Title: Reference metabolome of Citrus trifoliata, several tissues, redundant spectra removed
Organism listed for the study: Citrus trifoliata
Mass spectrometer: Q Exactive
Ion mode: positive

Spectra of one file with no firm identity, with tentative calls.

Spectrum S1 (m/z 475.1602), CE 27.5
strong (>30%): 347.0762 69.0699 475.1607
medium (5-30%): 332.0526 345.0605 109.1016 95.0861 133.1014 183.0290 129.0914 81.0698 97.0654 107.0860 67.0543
C24H27O10+; most likely C24H26O10 as [M+H]+. No structure assigned. Estimated probability 0.86.
Peak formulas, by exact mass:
- m/z 67.0543 C5H7+
- m/z 69.0699 C5H9+
- m/z 81.0698 C6H9+
- m/z 95.0861 C7H11+
- m/z 97.0654 C6H9O+
- m/z 107.0860 C8H11+
- m/z 109.1016 C8H13+
- m/z 129.0914 C7H13O2+
- m/z 133.1014 C10H13+
- m/z 183.0290 C8H7O5+
- m/z 332.0526 C16H12O8+•
- m/z 345.0605 C17H13O8+
- m/z 347.0762 C17H15O8+
- m/z 475.1607 C24H27O10+ precursor

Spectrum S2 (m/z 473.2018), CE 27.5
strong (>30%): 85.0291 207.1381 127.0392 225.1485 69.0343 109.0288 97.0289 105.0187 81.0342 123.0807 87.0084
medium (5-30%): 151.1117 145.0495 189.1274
C22H33O11+; most likely C22H32O11 as [M+H]+. No structure assigned. Estimated probability 0.89.
Peak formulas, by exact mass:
- m/z 69.0343 C4H5O+
- m/z 81.0342 C5H5O+
- m/z 85.0291 C4H5O2+
- m/z 87.0084 C3H3O3+
- m/z 97.0289 C5H5O2+
- m/z 105.0187 C3H5O4+
- m/z 109.0288 C6H5O2+
- m/z 123.0807 C8H11O+
- m/z 127.0392 C6H7O3+
- m/z 145.0495 C6H9O4+
- m/z 151.1117 C10H15O+
- m/z 189.1274 C13H17O+
- m/z 207.1381 C13H19O2+
- m/z 225.1485 C13H21O3+

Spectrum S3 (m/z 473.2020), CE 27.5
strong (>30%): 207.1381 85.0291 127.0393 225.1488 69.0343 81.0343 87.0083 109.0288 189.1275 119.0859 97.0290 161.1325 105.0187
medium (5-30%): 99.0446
Small ions: 161.1325 C12H17+, 127.0393 C6H7O3+, 119.0859 C9H11+, 109.0288 C6H5O2+, 105.0187 C3H5O4+, 99.0446 C5H7O2+, 97.0290 C5H5O2+.

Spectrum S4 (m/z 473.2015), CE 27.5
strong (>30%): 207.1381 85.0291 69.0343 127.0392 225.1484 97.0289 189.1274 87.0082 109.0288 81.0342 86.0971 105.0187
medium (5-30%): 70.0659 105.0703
Small ions: 127.0392 C6H7O3+, 109.0288 C6H5O2+, 105.0703 C8H9+, 105.0187 C3H5O4+, 97.0289 C5H5O2+, 87.0082 C3H3O3+.

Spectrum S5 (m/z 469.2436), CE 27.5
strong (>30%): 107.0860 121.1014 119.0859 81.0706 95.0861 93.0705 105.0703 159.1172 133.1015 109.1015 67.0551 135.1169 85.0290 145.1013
C24H37O9+; most likely C24H36O9 as [M+H]+. No structure assigned. Estimated probability 0.80.
Peak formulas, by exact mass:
- m/z 67.0551 C5H7+
- m/z 81.0706 C6H9+
- m/z 85.0290 C4H5O2+
- m/z 93.0705 C7H9+
- m/z 95.0861 C7H11+
- m/z 105.0703 C8H9+
- m/z 107.0860 C8H11+
- m/z 109.1015 C8H13+
- m/z 119.0859 C9H11+
- m/z 121.1014 C9H13+
- m/z 133.1015 C10H13+
- m/z 135.1169 C10H15+
- m/z 145.1013 C11H13+
- m/z 159.1172 C12H15+

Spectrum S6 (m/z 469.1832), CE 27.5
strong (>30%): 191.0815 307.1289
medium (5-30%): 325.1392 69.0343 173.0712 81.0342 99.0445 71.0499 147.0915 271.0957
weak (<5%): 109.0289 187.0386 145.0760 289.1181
Small ions: 147.0915 C9H11N2+, 99.0445 C5H7O2+. Candidate ion formulas, none certain: C22H25N6O6+ 0.08.

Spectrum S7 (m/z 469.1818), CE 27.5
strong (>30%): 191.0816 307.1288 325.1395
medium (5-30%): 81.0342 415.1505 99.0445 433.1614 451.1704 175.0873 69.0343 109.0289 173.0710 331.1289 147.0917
Tentative composition C21H29N2O10+. Estimated probability 0.85.
Peak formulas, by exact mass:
- m/z 69.0343 C4H5O+
- m/z 81.0342 C5H5O+
- m/z 99.0445 C5H7O2+
- m/z 109.0289 C6H5O2+
- m/z 147.0917 C9H11N2+
- m/z 173.0710 C10H9N2O+
- m/z 175.0873 C10H11N2O+
- m/z 191.0816 C10H11N2O2+
- m/z 307.1288 C15H19N2O5+
- m/z 325.1395 C15H21N2O6+
- m/z 331.1289 C17H19N2O5+
- m/z 415.1505 C21H23N2O7+
- m/z 433.1614 C21H25N2O8+
- m/z 451.1704 C21H27N2O9+

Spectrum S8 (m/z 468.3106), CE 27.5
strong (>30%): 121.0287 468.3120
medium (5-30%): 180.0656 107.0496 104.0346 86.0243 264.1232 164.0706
C29H42NO4+; most likely C29H41NO4 as [M+H]+. No structure assigned. Estimated probability 0.78.
Peak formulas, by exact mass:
- m/z 86.0243 C3H4NO2+
- m/z 104.0346 C3H6NO3+
- m/z 107.0496 C7H7O+
- m/z 121.0287 C7H5O2+
- m/z 164.0706 C9H10NO2+
- m/z 180.0656 C9H10NO3+
- m/z 264.1232 C14H18NO4+
- m/z 468.3120 C29H42NO4+ precursor

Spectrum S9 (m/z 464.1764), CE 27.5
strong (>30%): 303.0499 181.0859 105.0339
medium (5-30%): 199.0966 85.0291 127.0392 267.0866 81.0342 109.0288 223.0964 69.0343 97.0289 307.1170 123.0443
C19H30NO12+; most likely C19H26O12 as [M+NH4]+. No structure assigned. Estimated probability 0.78.
Peak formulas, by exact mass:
- m/z 69.0343 C4H5O+
- m/z 81.0342 C5H5O+
- m/z 85.0291 C4H5O2+
- m/z 97.0289 C5H5O2+
- m/z 105.0339 C7H5O+
- m/z 109.0288 C6H5O2+
- m/z 123.0443 C7H7O2+
- m/z 127.0392 C6H7O3+
- m/z 181.0859 C10H13O3+
- m/z 199.0966 C10H15O4+
- m/z 223.0964 C12H15O4+
- m/z 267.0866 C13H15O6+

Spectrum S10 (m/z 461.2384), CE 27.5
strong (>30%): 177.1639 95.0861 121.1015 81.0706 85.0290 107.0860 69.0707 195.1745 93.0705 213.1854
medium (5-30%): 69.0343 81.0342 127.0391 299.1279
Small ions: 127.0391 C6H7O3+, 121.1015 C9H13+, 107.0860 C8H11+, 95.0861 C7H11+, 93.0705 C7H9+.

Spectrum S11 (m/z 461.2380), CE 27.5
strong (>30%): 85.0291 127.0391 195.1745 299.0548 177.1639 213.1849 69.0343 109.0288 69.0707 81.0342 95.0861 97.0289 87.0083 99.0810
C22H37O10+; most likely C22H36O10 as [M+H]+. No structure assigned. Estimated probability 0.86.
Peak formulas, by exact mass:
- m/z 69.0343 C4H5O+
- m/z 69.0707 C5H9+
- m/z 81.0342 C5H5O+
- m/z 85.0291 C4H5O2+
- m/z 87.0083 C3H3O3+
- m/z 95.0861 C7H11+
- m/z 97.0289 C5H5O2+
- m/z 99.0810 C6H11O+
- m/z 109.0288 C6H5O2+
- m/z 127.0391 C6H7O3+
- m/z 177.1639 C13H21+
- m/z 195.1745 C13H23O+
- m/z 213.1849 C13H25O2+

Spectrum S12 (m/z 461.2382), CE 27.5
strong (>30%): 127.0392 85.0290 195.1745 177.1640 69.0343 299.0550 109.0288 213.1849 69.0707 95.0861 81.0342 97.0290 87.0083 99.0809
C22H37O10+; most likely C22H36O10 as [M+H]+. No structure assigned. Estimated probability 0.86.
Peak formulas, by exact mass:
- m/z 69.0343 C4H5O+
- m/z 69.0707 C5H9+
- m/z 81.0342 C5H5O+
- m/z 85.0290 C4H5O2+
- m/z 87.0083 C3H3O3+
- m/z 95.0861 C7H11+
- m/z 97.0290 C5H5O2+
- m/z 99.0809 C6H11O+
- m/z 109.0288 C6H5O2+
- m/z 127.0392 C6H7O3+
- m/z 177.1640 C13H21+
- m/z 195.1745 C13H23O+
- m/z 213.1849 C13H25O2+

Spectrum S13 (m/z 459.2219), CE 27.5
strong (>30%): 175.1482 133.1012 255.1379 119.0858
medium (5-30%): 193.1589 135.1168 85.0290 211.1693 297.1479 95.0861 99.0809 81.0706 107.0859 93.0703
C22H35O10+; most likely C22H34O10 as [M+H]+. No structure assigned. Estimated probability 0.79.
Peak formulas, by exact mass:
- m/z 81.0706 C6H9+
- m/z 85.0290 C4H5O2+
- m/z 93.0703 C7H9+
- m/z 95.0861 C7H11+
- m/z 99.0809 C6H11O+
- m/z 107.0859 C8H11+
- m/z 119.0858 C9H11+
- m/z 133.1012 C10H13+
- m/z 135.1168 C10H15+
- m/z 175.1482 C13H19+
- m/z 193.1589 C13H21O+
- m/z 211.1693 C13H23O2+

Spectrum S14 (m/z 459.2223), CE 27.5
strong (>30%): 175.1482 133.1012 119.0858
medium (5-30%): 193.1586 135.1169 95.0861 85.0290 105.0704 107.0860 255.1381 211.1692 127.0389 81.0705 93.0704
C22H35O10+; most likely C22H34O10 as [M+H]+. No structure assigned. Estimated probability 0.81.
Peak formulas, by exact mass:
- m/z 81.0705 C6H9+
- m/z 85.0290 C4H5O2+
- m/z 93.0704 C7H9+
- m/z 95.0861 C7H11+
- m/z 105.0704 C8H9+
- m/z 107.0860 C8H11+
- m/z 119.0858 C9H11+
- m/z 127.0389 C6H7O3+
- m/z 133.1012 C10H13+
- m/z 135.1169 C10H15+
- m/z 175.1482 C13H19+
- m/z 193.1586 C13H21O+
- m/z 211.1692 C13H23O2+

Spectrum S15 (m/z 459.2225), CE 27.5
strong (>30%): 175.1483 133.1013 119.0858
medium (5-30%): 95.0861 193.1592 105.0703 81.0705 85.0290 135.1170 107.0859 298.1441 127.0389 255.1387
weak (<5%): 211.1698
C22H35O10+; most likely C22H34O10 as [M+H]+. No structure assigned. Estimated probability 0.81.
Peak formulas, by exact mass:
- m/z 81.0705 C6H9+
- m/z 85.0290 C4H5O2+
- m/z 95.0861 C7H11+
- m/z 105.0703 C8H9+
- m/z 107.0859 C8H11+
- m/z 119.0858 C9H11+
- m/z 127.0389 C6H7O3+
- m/z 133.1013 C10H13+
- m/z 135.1170 C10H15+
- m/z 175.1483 C13H19+
- m/z 193.1592 C13H21O+
- m/z 211.1698 C13H23O2+

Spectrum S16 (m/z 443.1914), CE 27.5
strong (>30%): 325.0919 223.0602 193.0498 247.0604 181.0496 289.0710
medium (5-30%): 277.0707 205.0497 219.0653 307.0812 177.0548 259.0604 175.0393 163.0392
Likely calcium adduct ion: CaC15H35N2O10+. Estimated probability 0.60.

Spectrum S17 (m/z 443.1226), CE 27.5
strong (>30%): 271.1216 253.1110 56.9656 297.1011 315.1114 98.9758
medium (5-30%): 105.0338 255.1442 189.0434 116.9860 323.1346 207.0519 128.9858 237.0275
Likely calcium adduct ion: CaC18H27O10+. Estimated probability 0.55.

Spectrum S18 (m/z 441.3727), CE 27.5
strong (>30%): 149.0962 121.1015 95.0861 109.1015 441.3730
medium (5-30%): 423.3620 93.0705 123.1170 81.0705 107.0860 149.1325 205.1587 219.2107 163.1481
Tentative composition C30H49O2+. This spectrum alone may not be enough to confirm it. Estimated probability 0.59.
Peak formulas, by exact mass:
- m/z 81.0705 C6H9+
- m/z 93.0705 C7H9+
- m/z 95.0861 C7H11+
- m/z 107.0860 C8H11+
- m/z 109.1015 C8H13+
- m/z 121.1015 C9H13+
- m/z 123.1170 C9H15+
- m/z 149.0962 C10H13O+
- m/z 149.1325 C11H17+
- m/z 163.1481 C12H19+
- m/z 205.1587 C14H21O+
- m/z 219.2107 C16H27+
- m/z 423.3620 C30H47O+
- m/z 441.3730 C30H49O2+ precursor

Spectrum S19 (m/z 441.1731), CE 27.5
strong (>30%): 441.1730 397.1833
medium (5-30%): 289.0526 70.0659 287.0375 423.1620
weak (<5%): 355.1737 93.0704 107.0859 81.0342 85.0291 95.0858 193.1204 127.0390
Mass differences fit CO2 to 397.1833, C3H2O3 to 355.1737. Small ions: 127.0390 C6H7O3+, 107.0859 C8H11+, 95.0858 C7H11+, 93.0704 C7H9+.

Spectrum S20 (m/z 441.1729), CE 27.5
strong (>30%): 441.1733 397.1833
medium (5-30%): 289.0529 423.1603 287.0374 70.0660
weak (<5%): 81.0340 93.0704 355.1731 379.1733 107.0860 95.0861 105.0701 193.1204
Mass differences fit CO2 to 397.1833. Small ions: 107.0860 C8H11+, 105.0701 C8H9+, 95.0861 C7H11+, 93.0704 C7H9+, 81.0340 C5H5O+.

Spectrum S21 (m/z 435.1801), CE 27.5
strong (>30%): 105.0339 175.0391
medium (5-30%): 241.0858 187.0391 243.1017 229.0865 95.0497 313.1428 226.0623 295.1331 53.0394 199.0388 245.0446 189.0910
C26H27O6+; most likely C26H26O6 as [M+H]+. No structure assigned. Estimated probability 0.82.
Peak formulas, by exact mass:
- m/z 53.0394 C4H5+
- m/z 95.0497 C6H7O+
- m/z 105.0339 C7H5O+
- m/z 175.0391 C10H7O3+
- m/z 187.0391 C11H7O3+
- m/z 189.0910 C12H13O2+
- m/z 199.0388 C12H7O3+
- m/z 229.0865 C14H13O3+
- m/z 241.0858 C15H13O3+
- m/z 243.1017 C15H15O3+
- m/z 245.0446 C13H9O5+
- m/z 295.1331 C19H19O3+

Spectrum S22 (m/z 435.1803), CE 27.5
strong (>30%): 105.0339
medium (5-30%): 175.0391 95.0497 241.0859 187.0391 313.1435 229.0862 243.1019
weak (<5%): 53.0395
C26H27O6+; most likely C26H26O6 as [M+H]+. No structure assigned. Estimated probability 0.82.
Peak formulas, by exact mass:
- m/z 53.0395 C4H5+
- m/z 95.0497 C6H7O+
- m/z 105.0339 C7H5O+
- m/z 175.0391 C10H7O3+
- m/z 187.0391 C11H7O3+
- m/z 229.0862 C14H13O3+
- m/z 241.0859 C15H13O3+
- m/z 243.1019 C15H15O3+
- m/z 313.1435 C19H21O4+

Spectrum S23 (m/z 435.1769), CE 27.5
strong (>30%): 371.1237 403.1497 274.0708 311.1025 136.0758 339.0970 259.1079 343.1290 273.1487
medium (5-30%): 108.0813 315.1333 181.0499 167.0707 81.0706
C21H27N2O8+; most likely C21H26N2O8 as [M+H]+. No structure assigned. Estimated probability 0.76.
Peak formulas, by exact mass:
- m/z 81.0706 C6H9+
- m/z 108.0813 C7H10N+
- m/z 136.0758 C8H10NO+
- m/z 167.0707 C9H11O3+
- m/z 181.0499 C9H9O4+
- m/z 259.1079 C14H15N2O3+
- m/z 273.1487 C17H21O3+
- m/z 274.0708 C14H12NO5+
- m/z 339.0970 C18H15N2O5+
- m/z 343.1290 C18H19N2O5+
- m/z 371.1237 C19H19N2O6+
- m/z 403.1497 C20H23N2O7+

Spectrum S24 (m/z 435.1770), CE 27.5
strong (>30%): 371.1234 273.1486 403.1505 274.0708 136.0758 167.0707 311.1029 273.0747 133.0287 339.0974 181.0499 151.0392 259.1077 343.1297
Mass differences fit CH4O to 403.1505. Small ions: 167.0707 C9H11O3+, 136.0758 C8H10NO+. Often a marker: 136.0758 (tyrosine immonium); isomers are possible.

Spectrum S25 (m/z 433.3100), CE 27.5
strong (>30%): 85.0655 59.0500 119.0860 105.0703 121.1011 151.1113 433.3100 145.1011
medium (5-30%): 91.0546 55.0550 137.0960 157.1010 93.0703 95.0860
Tentative composition C30H41O2+. Class: Prenol lipids. Estimated probability 0.81.
Structure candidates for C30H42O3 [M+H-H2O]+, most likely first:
- CC(C=CC=C(C)C=CC1=C(C)CC(O)CC1(C)C)=CC=CC=C(C)C=CC(=O)C(C)(C)O: 6%
- CC(C=CC=C(C)C=CC12OC1(C)CC(O)CC2(C)C)=CC=CC=C(C)C=CC=C(C)CO (in silico): 5%
- something else: 89%
Peak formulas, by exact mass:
- m/z 55.0550 C4H7+
- m/z 59.0500 C3H7O+
- m/z 85.0655 C5H9O+
- m/z 91.0546 C7H7+
- m/z 93.0703 C7H9+
- m/z 95.0860 C7H11+
- m/z 105.0703 C8H9+
- m/z 119.0860 C9H11+
- m/z 121.1011 C9H13+
- m/z 137.0960 C9H13O+
- m/z 145.1011 C11H13+
- m/z 151.1113 C10H15O+
- m/z 157.1010 C12H13+
- m/z 433.3100 C30H41O2+ precursor

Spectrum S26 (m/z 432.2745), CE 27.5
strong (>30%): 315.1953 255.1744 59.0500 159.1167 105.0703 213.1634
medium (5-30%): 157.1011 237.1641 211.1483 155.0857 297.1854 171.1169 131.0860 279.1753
Tentative composition C25H38NO5+. Estimated probability 0.76.
Peak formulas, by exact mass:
- m/z 59.0500 C3H7O+
- m/z 105.0703 C8H9+
- m/z 131.0860 C10H11+
- m/z 155.0857 C12H11+
- m/z 157.1011 C12H13+
- m/z 159.1167 C12H15+
- m/z 171.1169 C13H15+
- m/z 211.1483 C16H19+
- m/z 213.1634 C16H21+
- m/z 237.1641 C18H21+
- m/z 255.1744 C18H23O+
- m/z 297.1854 C20H25O2+
- m/z 315.1953 C20H27O3+

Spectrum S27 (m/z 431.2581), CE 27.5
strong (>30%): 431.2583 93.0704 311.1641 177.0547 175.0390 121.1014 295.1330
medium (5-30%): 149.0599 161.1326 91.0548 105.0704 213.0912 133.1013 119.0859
Candidate ion formulas, none certain: C29H35O3+ 0.88. If C29H35O3+: fragments: 311.1641 C20H23O3+, 295.1330 C19H19O3+, 213.0912 C14H13O2+, 177.0547 C10H9O3+, 175.0390 C10H7O3+, 161.1326 C12H17+, 149.0599 C9H9O2+, 133.1013 C10H13+, 121.1014 C9H13+, 119.0859 C9H11+, 105.0704 C8H9+, 93.0704 C7H9+, 91.0548 C7H7+.

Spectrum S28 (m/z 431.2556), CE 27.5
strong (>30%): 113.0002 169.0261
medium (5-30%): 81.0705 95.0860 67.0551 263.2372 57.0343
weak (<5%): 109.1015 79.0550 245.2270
Candidate ion formulas, none certain: C22H40O6P+ 0.73; C24H40KO4+ 0.15; C27H36NaO3+ 0.09. If right, neutral C22H39O6P, [M+H]+. If C22H40O6P+: fragments: 263.2372 C18H31O+, 245.2270 C18H29+, 169.0261 C4H10O5P+, 113.0002 CH6O4P+, 109.1015 C8H13+, 95.0860 C7H11+, 81.0705 C6H9+, 79.0550 C6H7+, 67.0551 C5H7+, 57.0343 C3H5O+.

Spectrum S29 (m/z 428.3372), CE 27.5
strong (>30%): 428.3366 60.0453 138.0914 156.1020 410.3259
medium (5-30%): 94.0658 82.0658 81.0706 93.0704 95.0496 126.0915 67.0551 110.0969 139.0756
Tentative composition C24H46NO5+. Estimated probability 0.59.
Peak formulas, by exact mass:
- m/z 60.0453 C2H6NO+
- m/z 67.0551 C5H7+
- m/z 81.0706 C6H9+
- m/z 82.0658 C5H8N+
- m/z 93.0704 C7H9+
- m/z 94.0658 C6H8N+
- m/z 95.0496 C6H7O+
- m/z 110.0969 C7H12N+
- m/z 126.0915 C7H12NO+
- m/z 138.0914 C8H12NO+
- m/z 139.0756 C8H11O2+
- m/z 156.1020 C8H14NO2+
- m/z 410.3259 C24H44NO4+
- m/z 428.3366 C24H46NO5+ precursor
